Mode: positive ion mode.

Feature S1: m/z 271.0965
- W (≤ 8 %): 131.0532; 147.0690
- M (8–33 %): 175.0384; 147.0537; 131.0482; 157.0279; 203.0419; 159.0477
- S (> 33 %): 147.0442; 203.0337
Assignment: Best ion formula, uncertain: C16H15O4+. The call may need more than this one scan.

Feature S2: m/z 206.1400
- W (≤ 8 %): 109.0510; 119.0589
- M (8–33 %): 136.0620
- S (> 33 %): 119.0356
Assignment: C10H16N5+; most likely C10H15N5 as [M+H]+. No structure assigned.
Chance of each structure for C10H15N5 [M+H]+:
CC(C)CCn1cnc2ncnc-2c1N (in silico) (0.09)
CC(C)CCn1cnc2ncnc(N)c21 (in silico) (0.03)
9-pentylpurin-6-amine, CCCCCn1cnc2c(N)ncnc21 (0.03)
CC(C)CCn1cnc(N)c2ncnc1-2 (in silico) (0.03)
none of these (0.82)

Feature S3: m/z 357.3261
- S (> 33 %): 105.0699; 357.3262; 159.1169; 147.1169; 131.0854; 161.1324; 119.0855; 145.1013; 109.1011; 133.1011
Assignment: [M+H]+ of C24H40N2; best candidate, uncertain: Conessine, CC1C2CCC3C4CC=C5CC(N(C)C)CCC5(C)C4CCC32CN1C.
Chance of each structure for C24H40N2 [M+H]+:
Conessine, CC1C2CCC3C4CC=C5CC(N(C)C)CCC5(C)C4CCC32CN1C (0.67)
CC1NCC23CCC4C5(C)CCC(N(C)C)CC5=CCC4(C)C2CCC13 (0.08)
none of these (0.25)

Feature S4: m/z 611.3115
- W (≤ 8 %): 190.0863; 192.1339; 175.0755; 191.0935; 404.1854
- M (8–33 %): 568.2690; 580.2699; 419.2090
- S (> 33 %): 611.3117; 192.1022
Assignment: C37H43N2O6+; most likely C37H42N2O6 as [M+H]+. No structure assigned. Likely class: Isoquinolines and derivatives.
Chance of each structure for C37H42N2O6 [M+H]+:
Grisabine, COc1cc2c(cc1O)C(Cc1ccc(Oc3cc(CC4c5cc(O)c(OC)cc5CCN4C)ccc3OC)cc1)N(C)CC2 (0.09)
Isoliensinine, COc1ccc(CC2c3cc(Oc4cc(CC5c6cc(O)c(OC)cc6CCN5C)ccc4O)c(OC)cc3CCN2C)cc1 (0.06)
Daurisoline, COc1cc2c(cc1O)C(Cc1ccc(O)c(Oc3ccc(CC4c5cc(OC)c(OC)cc5CCN4C)cc3)c1)N(C)CC2 (0.06)
none of these (0.79)

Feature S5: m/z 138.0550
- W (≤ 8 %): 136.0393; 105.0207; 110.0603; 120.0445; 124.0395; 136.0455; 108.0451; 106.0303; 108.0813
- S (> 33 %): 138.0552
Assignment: The ion is C7H8NO2+.

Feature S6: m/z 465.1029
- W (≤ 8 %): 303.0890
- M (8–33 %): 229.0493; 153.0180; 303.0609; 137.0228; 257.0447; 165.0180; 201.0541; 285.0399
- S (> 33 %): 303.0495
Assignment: Best ion formula, uncertain: C21H21O12+. The call may need more than this one scan.

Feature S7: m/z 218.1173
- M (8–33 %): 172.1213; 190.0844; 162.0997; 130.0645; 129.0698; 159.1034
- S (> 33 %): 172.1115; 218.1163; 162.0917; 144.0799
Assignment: [M+H]+ of C13H15NO2; best candidate, uncertain: Securinine, O=C1C=C2C=CC3CC2(O1)C1CCCCN31.
Chance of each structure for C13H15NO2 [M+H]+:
Securinine, O=C1C=C2C=CC3CC2(O1)C1CCCCN31 (0.58)
none of these (0.42)
